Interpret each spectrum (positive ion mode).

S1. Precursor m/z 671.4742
    (654.467 32%) <C37H66O9+•>
    (653.459 79%) <C37H65O9+ loss of H2O>
    (483.367 76%) <C28H51O6+>
    (416.238 19%)
    (415.233 84%) <C21H35O8+>
    (397.220 87%) <C21H33O7+>
    (228.129 20%)
    (227.128 100%) <C12H19O4+>
    (189.114 17%)
    (171.101 30%) <C9H15O3+>
ID: Tentative composition C37H67O10+. Observed at 8.0 min.

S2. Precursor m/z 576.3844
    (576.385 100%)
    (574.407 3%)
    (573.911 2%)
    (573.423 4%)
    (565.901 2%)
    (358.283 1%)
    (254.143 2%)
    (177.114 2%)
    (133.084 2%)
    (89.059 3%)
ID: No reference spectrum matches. Formula: undetermined. Small ions: 89.059 C4H9O2+. Commonly read as 89.059 (polyethylene glycol unit), though other structures fit. Observed at 8.1 min.

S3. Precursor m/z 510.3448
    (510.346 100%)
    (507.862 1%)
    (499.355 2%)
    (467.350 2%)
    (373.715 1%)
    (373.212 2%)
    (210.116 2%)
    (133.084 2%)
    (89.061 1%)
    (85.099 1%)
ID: Tentative composition C25H54NO5P2+. A better scan would help confirm this. Observed at 8.1 min.

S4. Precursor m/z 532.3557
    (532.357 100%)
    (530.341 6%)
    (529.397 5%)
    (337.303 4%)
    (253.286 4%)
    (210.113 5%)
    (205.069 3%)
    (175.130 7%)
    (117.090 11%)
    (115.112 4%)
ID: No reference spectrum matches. Formula: undetermined. Small ions: 115.112 C7H15O+. Observed at 8.1 min.

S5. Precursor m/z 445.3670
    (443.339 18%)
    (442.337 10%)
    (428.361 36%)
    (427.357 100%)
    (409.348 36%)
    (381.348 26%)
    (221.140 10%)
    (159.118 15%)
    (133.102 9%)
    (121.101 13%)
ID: Composition C29H49O3+; not identified further. Observed at 8.1 min.

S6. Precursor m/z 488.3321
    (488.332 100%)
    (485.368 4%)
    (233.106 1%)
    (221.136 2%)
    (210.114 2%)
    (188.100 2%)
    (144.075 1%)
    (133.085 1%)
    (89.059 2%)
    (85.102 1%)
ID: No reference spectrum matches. Formula: undetermined. Small ions: 89.059 C4H9O2+, 85.102 C6H13+. Commonly read as 89.059 (polyethylene glycol unit), though other structures fit. Observed at 8.1 min.

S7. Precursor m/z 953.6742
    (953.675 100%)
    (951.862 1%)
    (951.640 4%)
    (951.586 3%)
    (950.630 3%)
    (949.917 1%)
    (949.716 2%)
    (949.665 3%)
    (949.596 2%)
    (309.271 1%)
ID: Composition C48H98NaO16+; not identified further. This ion alone may not settle the call. Observed at 8.1 min.

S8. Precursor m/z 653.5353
    (651.425 31%)
    (650.444 15%)
    (618.517 57%)
    (617.515 86%) <C39H69O5+ loss of 2 H2O>
    (600.510 38%) <C39H68O4+•>
    (599.503 39%) <C39H67O4+ loss of 3 H2O>
    (339.288 26%) <C21H39O3+>
    (338.280 39%)
    (337.274 100%) <C21H37O3+>
    (309.278 20%) <C20H37O2+>
ID: Tentative composition C39H73O7+. Observed at 8.1 min.

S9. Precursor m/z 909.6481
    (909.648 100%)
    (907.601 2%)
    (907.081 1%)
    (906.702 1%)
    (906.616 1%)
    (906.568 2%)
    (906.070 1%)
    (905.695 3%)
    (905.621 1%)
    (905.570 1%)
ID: Tentative composition C46H94NaO15+. This ion alone may not settle the call. Observed at 8.2 min.

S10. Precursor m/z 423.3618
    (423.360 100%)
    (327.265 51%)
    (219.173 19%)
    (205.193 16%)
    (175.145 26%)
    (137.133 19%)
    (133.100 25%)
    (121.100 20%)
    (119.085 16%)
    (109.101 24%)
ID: Tentative composition C30H47O+. Observed at 8.2 min.

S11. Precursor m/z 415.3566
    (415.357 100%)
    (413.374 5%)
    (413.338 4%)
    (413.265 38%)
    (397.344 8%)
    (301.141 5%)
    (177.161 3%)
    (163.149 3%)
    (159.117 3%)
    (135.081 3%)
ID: Tentative composition C28H47O2+. Observed at 8.2 min.

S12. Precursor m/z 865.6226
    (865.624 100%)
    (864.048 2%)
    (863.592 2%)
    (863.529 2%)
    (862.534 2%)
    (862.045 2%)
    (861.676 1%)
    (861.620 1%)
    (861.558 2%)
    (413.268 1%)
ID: Tentative composition C44H90NaO14+. This ion alone may not settle the call. Observed at 8.2 min.

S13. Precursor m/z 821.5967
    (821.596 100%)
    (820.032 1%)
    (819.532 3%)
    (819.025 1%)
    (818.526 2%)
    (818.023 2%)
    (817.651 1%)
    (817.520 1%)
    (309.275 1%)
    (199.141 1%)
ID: Tentative composition C42H86NaO13+. This ion alone may not settle the call. Observed at 8.2 min.

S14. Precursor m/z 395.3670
    (395.368 100%) <precursor>
    (255.212 3%)
    (159.116 10%) <C12H15+>
    (157.100 3%) <C12H13+>
    (147.117 4%) <C11H15+>
    (145.101 10%) <C11H13+>
    (133.099 7%)
    (131.086 3%) <C10H11+>
    (109.101 6%) <C8H13+>
    (81.069 8%) <C6H9+>
ID: Tentative composition C29H47+. Likely class: Steroids and steroid derivatives. Estimated probability 0.88. Observed at 8.2 min.
Chance of each structure: 0.19 Ikshusterol, CCC(CCC(C)C1CCC2C3C(O)C=C4CC(O)CCC4(C)C3CCC12C)C(C)C as [M+H-2H2O]+; 0.04 Stigmast-4-ene-3,6-diol, CCC(CCC(C)C1CCC2C3CC(O)C4=CC(O)CCC4(C)C3CCC12C)C(C)C as [M+H-2H2O]+; 0.04 CCC(CCC(C)C1CCC2C3C=CC4=CC=CCC4(C)C3CCC12C)C(C)C as [M+H]+; 0.73 other

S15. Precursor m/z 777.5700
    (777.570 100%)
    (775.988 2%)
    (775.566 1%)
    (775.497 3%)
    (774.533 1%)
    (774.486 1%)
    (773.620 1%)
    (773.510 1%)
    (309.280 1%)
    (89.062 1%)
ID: Composition C40H82NaO12+; not identified further. This ion alone may not settle the call. Observed at 8.2 min.

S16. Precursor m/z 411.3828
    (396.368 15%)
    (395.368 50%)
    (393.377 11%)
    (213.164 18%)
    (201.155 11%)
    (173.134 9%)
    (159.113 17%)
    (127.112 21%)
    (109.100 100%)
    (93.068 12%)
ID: Tentative composition C26H51O3+. Observed at 8.2 min.

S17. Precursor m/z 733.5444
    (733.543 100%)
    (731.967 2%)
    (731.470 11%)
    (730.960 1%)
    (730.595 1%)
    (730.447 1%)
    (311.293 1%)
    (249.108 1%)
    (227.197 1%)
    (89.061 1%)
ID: Tentative composition C38H78NaO11+. This ion alone may not settle the call. Observed at 8.2 min.

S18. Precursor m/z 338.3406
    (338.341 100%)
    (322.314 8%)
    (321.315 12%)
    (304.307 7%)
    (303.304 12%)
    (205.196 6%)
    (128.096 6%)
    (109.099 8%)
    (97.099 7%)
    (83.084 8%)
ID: A weak lead: FA 22:1 amide, C22H43NO, [M+H]+. Observed at 8.3 min.

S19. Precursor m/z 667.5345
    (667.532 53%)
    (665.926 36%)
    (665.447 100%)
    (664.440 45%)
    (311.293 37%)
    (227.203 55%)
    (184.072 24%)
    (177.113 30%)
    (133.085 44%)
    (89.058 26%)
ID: Tentative composition C36H75O10+. A better scan would help confirm this. Some main peaks are unassigned, so the spectrum may be mixed. Observed at 8.3 min.

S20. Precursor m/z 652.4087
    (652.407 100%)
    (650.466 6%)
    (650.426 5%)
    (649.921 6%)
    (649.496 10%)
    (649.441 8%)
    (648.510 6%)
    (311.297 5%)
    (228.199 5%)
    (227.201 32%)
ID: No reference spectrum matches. Formula: undetermined. Observed at 8.3 min.

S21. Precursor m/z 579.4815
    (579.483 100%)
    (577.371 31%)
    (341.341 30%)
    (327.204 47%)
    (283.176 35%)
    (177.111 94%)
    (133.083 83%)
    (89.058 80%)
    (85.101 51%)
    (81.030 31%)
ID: Tentative composition C32H67O8+. Observed at 8.3 min.

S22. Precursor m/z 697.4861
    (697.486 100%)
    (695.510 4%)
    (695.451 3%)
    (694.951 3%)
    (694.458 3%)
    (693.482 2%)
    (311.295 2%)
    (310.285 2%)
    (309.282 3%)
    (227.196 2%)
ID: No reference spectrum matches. Formula: undetermined. Observed at 8.3 min.

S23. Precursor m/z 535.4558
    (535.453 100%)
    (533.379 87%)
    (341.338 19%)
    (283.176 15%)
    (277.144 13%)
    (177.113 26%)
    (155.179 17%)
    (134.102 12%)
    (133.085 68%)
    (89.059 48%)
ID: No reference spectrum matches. Formula: undetermined. Small ions: 155.179 C11H23+, 89.059 C4H9O2+. Commonly read as 89.059 (polyethylene glycol unit), though other structures fit. Observed at 8.3 min.

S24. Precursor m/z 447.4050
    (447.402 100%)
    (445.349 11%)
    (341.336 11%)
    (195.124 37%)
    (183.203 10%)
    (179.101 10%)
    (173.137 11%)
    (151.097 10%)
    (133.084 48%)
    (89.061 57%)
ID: Tentative composition C26H55O5+. A better scan would help confirm this. Observed at 8.4 min.

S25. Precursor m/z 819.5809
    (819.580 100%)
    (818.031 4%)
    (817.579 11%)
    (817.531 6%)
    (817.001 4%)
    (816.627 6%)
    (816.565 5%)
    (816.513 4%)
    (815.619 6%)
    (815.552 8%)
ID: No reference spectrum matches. Formula: undetermined. Observed at 8.4 min.

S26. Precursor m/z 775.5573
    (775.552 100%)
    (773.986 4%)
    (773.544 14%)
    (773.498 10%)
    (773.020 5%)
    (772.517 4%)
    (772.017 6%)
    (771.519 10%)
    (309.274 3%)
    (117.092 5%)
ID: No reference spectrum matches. Formula: undetermined. Observed at 8.4 min.

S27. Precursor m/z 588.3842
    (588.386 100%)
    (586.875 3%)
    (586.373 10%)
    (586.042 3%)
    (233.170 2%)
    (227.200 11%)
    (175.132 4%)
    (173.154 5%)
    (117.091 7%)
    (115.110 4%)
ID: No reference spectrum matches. Formula: undetermined. Small ions: 173.154 C10H21O2+, 117.091 C6H13O2+. Observed at 8.4 min.

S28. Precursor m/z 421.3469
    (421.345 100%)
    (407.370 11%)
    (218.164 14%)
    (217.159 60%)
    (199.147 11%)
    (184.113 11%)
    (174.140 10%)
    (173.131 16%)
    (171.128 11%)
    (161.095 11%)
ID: Tentative composition C30H45O+. Observed at 8.5 min.

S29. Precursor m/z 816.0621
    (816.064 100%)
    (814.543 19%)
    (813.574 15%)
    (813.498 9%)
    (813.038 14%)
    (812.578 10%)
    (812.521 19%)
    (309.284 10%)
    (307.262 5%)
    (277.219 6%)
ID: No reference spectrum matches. Formula: undetermined. Observed at 8.5 min.

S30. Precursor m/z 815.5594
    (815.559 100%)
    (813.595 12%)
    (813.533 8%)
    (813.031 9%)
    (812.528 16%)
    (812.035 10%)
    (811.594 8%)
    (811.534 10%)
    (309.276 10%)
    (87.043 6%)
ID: Tentative composition C42H82NNaO10P+. What was isolated is the M+1 isotope of that ion. Observed at 8.5 min.

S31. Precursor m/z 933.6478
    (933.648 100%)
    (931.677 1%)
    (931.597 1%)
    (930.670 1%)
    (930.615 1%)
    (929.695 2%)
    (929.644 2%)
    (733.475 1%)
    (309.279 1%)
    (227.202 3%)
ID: Tentative composition C48H94NaO15+. This ion alone may not settle the call. Observed at 8.6 min.

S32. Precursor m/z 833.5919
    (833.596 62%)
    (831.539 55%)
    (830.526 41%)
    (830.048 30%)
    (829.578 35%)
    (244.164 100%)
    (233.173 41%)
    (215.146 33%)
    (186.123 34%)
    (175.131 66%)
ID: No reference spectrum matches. Formula: undetermined. Observed at 8.6 min.

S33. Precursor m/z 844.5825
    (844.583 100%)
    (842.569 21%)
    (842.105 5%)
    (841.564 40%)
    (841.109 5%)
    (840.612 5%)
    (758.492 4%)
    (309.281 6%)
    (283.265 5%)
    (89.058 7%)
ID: Tentative composition C47H84NNaO8P+. This ion alone may not settle the call. Observed at 8.6 min.

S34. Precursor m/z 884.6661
    (884.662 16%) <precursor>
    (883.051 10%)
    (882.635 15%)
    (881.636 15%)
    (881.570 12%)
    (880.599 8%)
    (311.292 10%)
    (309.278 13%) <C20H37O2+>
    (228.205 8%)
    (227.201 100%) <C14H27O2+>
ID: Tentative composition C46H94NO14+. Estimated probability 0.58. Observed at 8.7 min.
